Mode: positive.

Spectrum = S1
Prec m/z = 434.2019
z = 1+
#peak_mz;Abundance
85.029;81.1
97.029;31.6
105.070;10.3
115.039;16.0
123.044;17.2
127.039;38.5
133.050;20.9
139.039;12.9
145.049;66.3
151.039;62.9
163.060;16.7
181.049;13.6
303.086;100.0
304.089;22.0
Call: Tentatively OCC1OC(OC2C(O)COC(OCCc3ccccc3)C2O)C(O)C(O)C1O or a related isomer (C19H28O10, [M+NH4]+). Confidence 0.52. tR 130 s.
Peaks:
  303.086 C16H15O6+
  181.049 C9H9O4+
  163.060 C6H11O5+
  151.039 C8H7O3+
  145.049 C6H9O4+
  139.039 C7H7O3+
  133.050 C5H9O4+
  127.039 C6H7O3+
  123.044 C7H7O2+
  115.039 C5H7O3+
  105.070 C8H9+
  97.029 C5H5O2+
  85.029 C4H5O2+

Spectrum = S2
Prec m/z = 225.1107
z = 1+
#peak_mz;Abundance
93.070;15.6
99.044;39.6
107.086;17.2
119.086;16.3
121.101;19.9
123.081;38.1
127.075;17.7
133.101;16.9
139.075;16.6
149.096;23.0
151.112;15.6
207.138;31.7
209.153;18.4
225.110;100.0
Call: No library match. No formula scored well. Mass differences fit C2H2O3 to 151.112. Fragments with one fitting formula: 119.086 C9H11+, 107.086 C8H11+, 99.044 C5H7O2+, 93.070 C7H9+. tR 131 s.

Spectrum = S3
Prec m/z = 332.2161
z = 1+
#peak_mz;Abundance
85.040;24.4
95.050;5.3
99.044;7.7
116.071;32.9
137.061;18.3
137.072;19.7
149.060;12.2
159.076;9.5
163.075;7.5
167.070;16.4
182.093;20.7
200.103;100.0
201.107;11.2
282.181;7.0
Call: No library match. No formula scored well. Fragments with one fitting formula: 159.076 C6H11N2O3+, 116.071 C5H10NO2+, 99.044 C5H7O2+, 95.050 C6H7O+, 85.040 C3H5N2O+. tR 134 s.

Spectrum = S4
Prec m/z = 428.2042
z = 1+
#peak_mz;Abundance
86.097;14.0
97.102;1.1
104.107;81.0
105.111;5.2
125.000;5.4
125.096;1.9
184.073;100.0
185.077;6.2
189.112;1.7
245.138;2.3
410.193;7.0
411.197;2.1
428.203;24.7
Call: Likely the lipid LPC 9:1;O2 (C17H34NO9P, [M+H]+). Confidence 0.78. tR 135 s.
Peaks:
  428.203 C17H35NO9P+ (precursor)
  410.193 C17H33NO8P+ (H2O lost)
  184.073 C5H15NO4P+
  125.000 C2H6O4P+
  104.107 C5H14NO+
  86.097 C5H12N+

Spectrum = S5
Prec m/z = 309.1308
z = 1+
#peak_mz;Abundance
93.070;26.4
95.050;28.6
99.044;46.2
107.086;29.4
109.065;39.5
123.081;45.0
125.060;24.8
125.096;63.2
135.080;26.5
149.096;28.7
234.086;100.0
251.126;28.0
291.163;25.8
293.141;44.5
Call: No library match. No formula scored well. Fragments with one fitting formula: 125.060 C7H9O2+, 109.065 C7H9O+, 107.086 C8H11+, 99.044 C5H7O2+, 95.050 C6H7O+, 93.070 C7H9+. tR 136 s.

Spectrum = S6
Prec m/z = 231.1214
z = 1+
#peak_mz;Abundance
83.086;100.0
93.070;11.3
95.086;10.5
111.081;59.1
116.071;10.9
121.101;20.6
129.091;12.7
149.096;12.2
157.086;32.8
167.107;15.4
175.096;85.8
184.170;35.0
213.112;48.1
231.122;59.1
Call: Likely formula C11H18O5 ([M+H]+, ion C11H19O5+). Confidence 0.81. tR 136 s.
Peaks:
  231.122 C11H19O5+ (precursor)
  213.112 C11H17O4+ (H2O lost)
  175.096 C8H15O4+ (C3H4O lost)
  167.107 C10H15O2+ (CH2O2 + H2O lost)
  157.086 C8H13O3+ (C3H6O2 lost)
  129.091 C7H13O2+
  111.081 C7H11O+
  95.086 C7H11+
  93.070 C7H9+
  83.086 C6H11+
Ranked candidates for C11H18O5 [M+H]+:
  8-(oxiran-2-ylmethoxy)-8-oxooctanoic acid, O=C(O)CCCCCCC(=O)OCC1CO1, p=23%
  something else, p=77%

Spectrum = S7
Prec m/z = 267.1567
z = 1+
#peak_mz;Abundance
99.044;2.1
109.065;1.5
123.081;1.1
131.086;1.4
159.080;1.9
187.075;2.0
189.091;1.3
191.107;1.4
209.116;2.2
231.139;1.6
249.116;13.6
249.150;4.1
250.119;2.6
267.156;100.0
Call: Tentative composition C13H24NaO4+. This spectrum alone may not be enough to confirm it. tR 137 s.

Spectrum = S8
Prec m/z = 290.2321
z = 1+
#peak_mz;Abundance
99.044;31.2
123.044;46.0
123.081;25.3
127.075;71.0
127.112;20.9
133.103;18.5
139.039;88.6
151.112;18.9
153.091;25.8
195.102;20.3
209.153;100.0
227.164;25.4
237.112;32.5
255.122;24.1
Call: Tentative composition C15H32NO4+. This scan alone may not settle the call. Confidence 0.73. tR 137 s.
Peaks:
  227.164 C13H23O3+ (C2H9NO lost)
  209.153 C13H21O2+ (C2H11NO2 lost)
  151.112 C10H15O+
  127.112 C8H15O+
  127.075 C7H11O2+
  123.044 C7H7O2+
  99.044 C5H7O2+

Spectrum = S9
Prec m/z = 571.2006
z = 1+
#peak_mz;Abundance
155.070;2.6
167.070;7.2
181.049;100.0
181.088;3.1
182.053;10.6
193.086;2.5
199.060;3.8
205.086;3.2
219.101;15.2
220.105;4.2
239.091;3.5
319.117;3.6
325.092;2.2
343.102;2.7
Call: Likely formula C26H34O14 ([M+H]+, ion C26H35O14+). Confidence 0.88. tR 137 s.
Peaks:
  219.101 C13H15O3+
  181.049 C9H9O4+
  167.070 C9H11O3+

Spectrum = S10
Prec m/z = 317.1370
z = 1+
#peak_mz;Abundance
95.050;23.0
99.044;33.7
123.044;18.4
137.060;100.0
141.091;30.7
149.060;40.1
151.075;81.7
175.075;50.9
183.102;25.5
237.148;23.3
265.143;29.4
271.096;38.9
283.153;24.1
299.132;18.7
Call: Likely formula C18H20O5 ([M+H]+, ion C18H21O5+). Confidence 0.82. tR 138 s.
Peaks:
  271.096 C16H15O4+ (C2H6O lost)
  183.102 C10H15O3+
  175.075 C11H11O2+
  151.075 C9H11O2+
  149.060 C9H9O2+
  141.091 C8H13O2+
  137.060 C8H9O2+
  123.044 C7H7O2+
  99.044 C5H7O2+
  95.050 C6H7O+

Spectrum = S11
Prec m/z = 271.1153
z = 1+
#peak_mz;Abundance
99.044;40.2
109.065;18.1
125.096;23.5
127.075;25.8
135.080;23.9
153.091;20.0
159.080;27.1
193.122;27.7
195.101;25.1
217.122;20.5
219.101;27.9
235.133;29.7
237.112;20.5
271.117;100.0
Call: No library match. No formula scored well. Fragments with one fitting formula: 127.075 C7H11O2+, 109.065 C7H9O+, 99.044 C5H7O2+. tR 138 s.

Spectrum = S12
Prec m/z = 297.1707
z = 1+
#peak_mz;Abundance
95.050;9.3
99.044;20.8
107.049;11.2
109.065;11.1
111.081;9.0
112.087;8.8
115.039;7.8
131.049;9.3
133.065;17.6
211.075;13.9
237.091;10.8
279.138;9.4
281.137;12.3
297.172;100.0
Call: Tentative composition C16H25O5+. Another ion of the same compound would help confirm this. Confidence 0.57. tR 138 s.
Peaks:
  297.172 C16H25O5+ (precursor)
  133.065 C9H9O+
  131.049 C9H7O+
  115.039 C5H7O3+
  111.081 C7H11O+
  109.065 C7H9O+
  107.049 C7H7O+
  99.044 C5H7O2+
  95.050 C6H7O+

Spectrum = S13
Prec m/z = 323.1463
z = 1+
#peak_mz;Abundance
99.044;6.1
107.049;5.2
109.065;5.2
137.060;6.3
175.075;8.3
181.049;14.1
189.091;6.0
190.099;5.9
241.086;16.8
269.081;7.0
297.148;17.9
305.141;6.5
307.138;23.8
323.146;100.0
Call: Likely formula C15H24O6 ([M+Na]+, ion C15H24NaO6+). This scan alone may not settle the call. Confidence 0.72. tR 140 s.
Peaks:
  323.146 C15H24NaO6+ (precursor)
  190.099 C12H14O2+•
  189.091 C12H13O2+
  181.049 C9H9O4+
  175.075 C11H11O2+
  137.060 C8H9O2+
  109.065 C7H9O+
  107.049 C7H7O+
  99.044 C5H7O2+

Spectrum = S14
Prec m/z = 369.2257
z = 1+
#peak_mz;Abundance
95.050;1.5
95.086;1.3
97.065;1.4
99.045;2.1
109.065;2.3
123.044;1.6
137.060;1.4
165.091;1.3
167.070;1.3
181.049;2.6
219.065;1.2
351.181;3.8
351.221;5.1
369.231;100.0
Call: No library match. No formula scored well. Fragments with one fitting formula: 123.044 C7H7O2+, 109.065 C7H9O+, 99.045 C5H7O2+, 97.065 C6H9O+, 95.086 C7H11+, 95.050 C6H7O+. tR 141 s.

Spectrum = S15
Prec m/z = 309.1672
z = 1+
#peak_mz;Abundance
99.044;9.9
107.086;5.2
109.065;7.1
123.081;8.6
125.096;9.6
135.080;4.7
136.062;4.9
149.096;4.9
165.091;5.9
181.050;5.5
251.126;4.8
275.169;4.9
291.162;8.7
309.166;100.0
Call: Tentative composition C15H26NaO5+. Another ion of the same compound would help confirm this. Confidence 0.55. tR 141 s.
Peaks:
  309.166 C15H26NaO5+ (precursor)
  251.126 C12H20NaO4+ (C3H6O lost)
  165.091 C10H13O2+
  109.065 C7H9O+
  107.086 C8H11+
  99.044 C5H7O2+

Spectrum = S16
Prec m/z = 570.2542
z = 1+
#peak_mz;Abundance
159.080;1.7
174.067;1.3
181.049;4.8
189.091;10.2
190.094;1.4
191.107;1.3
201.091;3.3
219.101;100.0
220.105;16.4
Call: Tentatively 5'-Methoxyisolariciresinol 3alpha-O-beta-glucopyranoside, COc1cc2c(cc1O)C(c1cc(OC)c(O)c(OC)c1)C(COC1OC(CO)C(O)C(O)C1O)C(CO)C2 or a related isomer (C27H36O12, [M+NH4]+). Likely class: Lignan glycosides. Confidence 0.53. tR 142 s.
Peaks:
  219.101 C13H15O3+
  189.091 C12H13O2+
  181.049 C9H9O4+
Ranked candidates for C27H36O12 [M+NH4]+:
  5'-Methoxyisolariciresinol 3alpha-O-beta-glucopyranoside, COc1cc2c(cc1O)C(c1cc(OC)c(O)c(OC)c1)C(COC1OC(CO)C(O)C(O)C1O)C(CO)C2, p=18%
  Lyoniside, COc1cc(C2c3c(cc(OC)c(O)c3OC)CC(CO)C2COC2OCC(O)C(O)C2O)cc(OC)c1O, p=13%
  something else, p=69%

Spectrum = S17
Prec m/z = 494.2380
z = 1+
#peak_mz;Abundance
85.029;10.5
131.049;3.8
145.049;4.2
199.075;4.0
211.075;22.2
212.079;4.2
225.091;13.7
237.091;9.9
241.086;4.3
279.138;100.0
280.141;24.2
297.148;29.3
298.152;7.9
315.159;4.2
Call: Likely formula C25H32O9 ([M+NH4]+, ion C25H36NO9+). Some main peaks are unassigned, so the spectrum may be mixed. tR 142 s.

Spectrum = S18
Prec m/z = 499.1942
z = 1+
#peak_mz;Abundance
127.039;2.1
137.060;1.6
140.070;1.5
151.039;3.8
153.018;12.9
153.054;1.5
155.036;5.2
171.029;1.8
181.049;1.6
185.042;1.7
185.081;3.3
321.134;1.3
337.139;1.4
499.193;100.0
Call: Likely formula C25H32O9 ([M+Na]+, ion C25H32NaO9+). This scan alone may not settle the call. Confidence 0.75. tR 143 s.
Peaks:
  499.193 C25H32NaO9+ (precursor)
  321.134 C17H21O6+
  185.081 C9H13O4+
  185.042 C6H10NaO5+
  181.049 C9H9O4+
  171.029 C7H7O5+
  153.054 C8H9O3+
  153.018 C7H5O4+
  151.039 C8H7O3+
  137.060 C8H9O2+
  127.039 C6H7O3+

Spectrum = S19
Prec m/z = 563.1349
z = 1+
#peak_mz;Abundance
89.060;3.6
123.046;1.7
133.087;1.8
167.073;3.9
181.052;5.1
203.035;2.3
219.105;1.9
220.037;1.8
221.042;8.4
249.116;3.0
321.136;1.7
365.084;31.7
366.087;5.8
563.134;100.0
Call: Tentatively COc1cc(C(=O)OCC2OC(Oc3c(OC)cc(C(=O)O)cc3OC)C(O)C(O)C2O)cc(OC)c1O or a related isomer (C24H28O14, [M+Na]+). Confidence 0.52. tR 143 s.
Peaks:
  563.134 C24H28NaO14+ (precursor)
  365.084 C15H18NaO9+
  221.042 C9H10NaO5+
  203.035 C11H7O4+
  89.060 C4H9O2+
Ranked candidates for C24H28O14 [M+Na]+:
  COc1cc(C(=O)OCC2OC(Oc3c(OC)cc(C(=O)O)cc3OC)C(O)C(O)C2O)cc(OC)c1O, p=38%
  COc1cc(C(=O)OCC2OC(OC(=O)c3cc(OC)c(O)c(OC)c3)C(O)C(O)C2O)cc(OC)c1O, p=21%
  something else, p=41%

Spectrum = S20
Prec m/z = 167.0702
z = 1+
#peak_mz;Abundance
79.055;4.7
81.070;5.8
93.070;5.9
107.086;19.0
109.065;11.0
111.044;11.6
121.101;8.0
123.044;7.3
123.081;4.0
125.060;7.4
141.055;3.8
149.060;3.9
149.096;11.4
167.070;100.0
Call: Likely formula C9H10O3 ([M+H]+, ion C9H11O3+). Confidence 0.82. tR 144 s.
Peaks:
  167.070 C9H11O3+ (precursor)
  149.060 C9H9O2+ (H2O lost)
  141.055 C7H9O3+ (C2H2 lost)
  125.060 C7H9O2+ (C2H2O lost)
  123.044 C7H7O2+ (C2H4O lost)
  111.044 C6H7O2+ (C3H4O lost)
  109.065 C7H9O+ (C2H2O2 lost)
  93.070 C7H9+ (C2H2O3 lost)
  81.070 C6H9+ (C3H2O3 lost)
  79.055 C6H7+ (C3H4O3 lost)

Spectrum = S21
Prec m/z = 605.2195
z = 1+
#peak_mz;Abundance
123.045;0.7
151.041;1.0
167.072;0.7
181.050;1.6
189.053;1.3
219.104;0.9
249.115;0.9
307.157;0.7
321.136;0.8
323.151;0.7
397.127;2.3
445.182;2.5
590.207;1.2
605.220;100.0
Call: [M+Na]+ of C28H38O13; probably Lyoniresinol 9'-glucoside, COc1cc(C2c3c(cc(OC)c(O)c3OC)CC(CO)C2COC2OC(CO)C(O)C(O)C2O)cc(OC)c1O or a near isomer. Confidence 0.73. tR 144 s.
Peaks:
  605.220 C28H38NaO13+ (precursor)
  445.182 C22H30NaO8+
  397.127 C20H22NaO7+
  189.053 C9H10NaO3+
  181.050 C9H9O4+
Ranked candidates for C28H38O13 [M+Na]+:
  Lyoniresinol 9'-glucoside, COc1cc(C2c3c(cc(OC)c(O)c3OC)CC(CO)C2COC2OC(CO)C(O)C(O)C2O)cc(OC)c1O, p=73%
  Lyoniresinol 9-glucoside, COc1cc(C2c3c(cc(OC)c(O)c3OC)CC(COC3OC(CO)C(O)C(O)C3O)C2CO)cc(OC)c1O, p=10%
  something else, p=17%

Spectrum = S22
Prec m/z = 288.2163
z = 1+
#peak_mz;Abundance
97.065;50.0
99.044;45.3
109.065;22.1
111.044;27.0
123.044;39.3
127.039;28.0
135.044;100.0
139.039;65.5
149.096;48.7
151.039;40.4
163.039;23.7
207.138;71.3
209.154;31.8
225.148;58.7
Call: Likely formula C15H26O4 ([M+NH4]+, ion C15H30NO4+). Confidence 0.80. tR 145 s.
Peaks:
  225.148 C13H21O3+ (C2H9NO lost)
  209.154 C13H21O2+ (C2H9NO2 lost)
  207.138 C13H19O2+ (C2H11NO2 lost)
  139.039 C7H7O3+
  135.044 C8H7O2+
  127.039 C6H7O3+
  123.044 C7H7O2+
  111.044 C6H7O2+
  109.065 C7H9O+
  99.044 C5H7O2+
  97.065 C6H9O+

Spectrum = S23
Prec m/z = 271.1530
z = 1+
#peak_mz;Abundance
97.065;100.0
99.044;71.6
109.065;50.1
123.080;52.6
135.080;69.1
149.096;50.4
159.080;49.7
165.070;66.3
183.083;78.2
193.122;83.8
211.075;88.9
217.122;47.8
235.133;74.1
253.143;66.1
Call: Likely formula C14H22O5 ([M+H]+, ion C14H23O5+). This scan alone may not settle the call. Confidence 0.73. tR 145 s.
Peaks:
  253.143 C14H21O4+ (H2O lost)
  235.133 C14H19O3+ (2 H2O lost)
  217.122 C14H17O2+ (3 H2O lost)
  193.122 C12H17O2+ (C2H6O3 lost)
  159.080 C11H11O+
  109.065 C7H9O+
  99.044 C5H7O2+
  97.065 C6H9O+

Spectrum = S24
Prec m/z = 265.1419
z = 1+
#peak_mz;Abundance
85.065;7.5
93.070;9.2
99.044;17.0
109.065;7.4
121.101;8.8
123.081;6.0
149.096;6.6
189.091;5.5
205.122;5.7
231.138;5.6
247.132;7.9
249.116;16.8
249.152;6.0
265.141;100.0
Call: Tentative composition C13H22NaO4+. Another ion of the same compound would help confirm this. Confidence 0.71. tR 146 s.
Peaks:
  265.141 C13H22NaO4+ (precursor)
  205.122 C13H17O2+ (H5NaO2 lost)
  109.065 C7H9O+
  99.044 C5H7O2+
  93.070 C7H9+
  85.065 C5H9O+

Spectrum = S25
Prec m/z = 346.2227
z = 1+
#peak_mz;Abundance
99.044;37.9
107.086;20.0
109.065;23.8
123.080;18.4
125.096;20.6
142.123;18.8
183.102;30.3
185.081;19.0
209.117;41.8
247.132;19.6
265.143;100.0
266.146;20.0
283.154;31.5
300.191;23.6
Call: Tentative composition C17H32NO6+. This spectrum alone may not be enough to confirm it. Confidence 0.70. tR 147 s.
Peaks:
  283.154 C15H23O5+ (C2H9NO lost)
  265.143 C15H21O4+ (C2H11NO2 lost)
  247.132 C15H19O3+ (C2H13NO3 lost)
  185.081 C9H13O4+
  183.102 C10H15O3+
  109.065 C7H9O+
  107.086 C8H11+
  99.044 C5H7O2+

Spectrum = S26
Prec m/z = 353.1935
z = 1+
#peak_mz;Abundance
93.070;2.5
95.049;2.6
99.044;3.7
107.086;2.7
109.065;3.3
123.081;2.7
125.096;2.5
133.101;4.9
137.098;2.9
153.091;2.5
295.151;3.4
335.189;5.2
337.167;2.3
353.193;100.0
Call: Tentative composition C17H30NaO6+. This spectrum alone may not be enough to confirm it. Confidence 0.61. tR 150 s.
Peaks:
  353.193 C17H30NaO6+ (precursor)
  295.151 C14H24NaO5+ (C3H6O lost)
  109.065 C7H9O+
  107.086 C8H11+
  99.044 C5H7O2+
  95.049 C6H7O+
  93.070 C7H9+

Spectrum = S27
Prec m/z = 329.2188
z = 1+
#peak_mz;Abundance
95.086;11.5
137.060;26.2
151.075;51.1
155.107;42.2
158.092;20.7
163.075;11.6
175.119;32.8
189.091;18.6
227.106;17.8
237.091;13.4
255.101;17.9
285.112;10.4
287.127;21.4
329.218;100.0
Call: Tentative composition C15H29N4O4+. This spectrum alone may not be enough to confirm it. Confidence 0.56. tR 150 s.
Peaks:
  329.218 C15H29N4O4+ (precursor)
  189.091 C12H13O2+
  175.119 C6H15N4O2+
  163.075 C10H11O2+
  158.092 C6H12N3O2+
  155.107 C9H15O2+
  151.075 C9H11O2+
  137.060 C8H9O2+
  95.086 C7H11+

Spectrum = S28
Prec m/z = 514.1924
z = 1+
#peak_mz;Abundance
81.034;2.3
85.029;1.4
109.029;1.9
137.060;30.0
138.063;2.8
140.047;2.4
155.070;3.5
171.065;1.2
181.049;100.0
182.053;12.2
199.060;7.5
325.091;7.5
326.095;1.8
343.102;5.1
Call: Tentatively COc1cc(CO)ccc1OC1OC(COC(=O)c2cc(OC)c(O)c(OC)c2)C(O)C(O)C1O or a related isomer (C23H28O12, [M+NH4]+). Confidence 0.58. tR 150 s.
Peaks:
  343.102 C15H19O9+
  325.091 C15H17O8+
  199.060 C9H11O5+
  181.049 C9H9O4+
  137.060 C8H9O2+
Ranked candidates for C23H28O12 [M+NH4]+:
  COc1cc(CO)ccc1OC1OC(COC(=O)c2cc(OC)c(O)c(OC)c2)C(O)C(O)C1O, p=58%
  something else, p=42%

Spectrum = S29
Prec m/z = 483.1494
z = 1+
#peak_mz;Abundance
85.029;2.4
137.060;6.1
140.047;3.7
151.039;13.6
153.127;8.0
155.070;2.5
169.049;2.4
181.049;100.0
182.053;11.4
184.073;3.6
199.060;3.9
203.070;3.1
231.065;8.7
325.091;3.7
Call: Tentatively COc1cc(OC2OC(COC(=O)c3cc(OC)c(O)c(OC)c3)C(O)C(O)C2O)ccc1O or a related isomer (C22H26O12, [M+H]+). Confidence 0.51. tR 152 s.
Peaks:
  231.065 C13H11O4+
  181.049 C9H9O4+
  153.127 C10H17O+
  151.039 C8H7O3+
  137.060 C8H9O2+
Ranked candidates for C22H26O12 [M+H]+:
  COc1cc(OC2OC(COC(=O)c3cc(OC)c(O)c(OC)c3)C(O)C(O)C2O)ccc1O, p=16%
  4-Hydroxy-2-methoxyphenol 1-O-(6-O-syringoyl)glucoside, COc1cc(O)ccc1OC1OC(COC(=O)c2cc(OC)c(O)c(OC)c2)C(O)C(O)C1O, p=4%
  something else, p=80%

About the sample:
Source given for the study: drinking fountain
Mass spectrometer: Q Exactive
Preparation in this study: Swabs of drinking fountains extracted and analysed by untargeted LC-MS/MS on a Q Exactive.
Setting: public drinking fountain
Material: drinking fountain swab
Study: Wide MS Course Human Habitat Group 5
Keywords: Metabolomics, Meta-metabolimcs
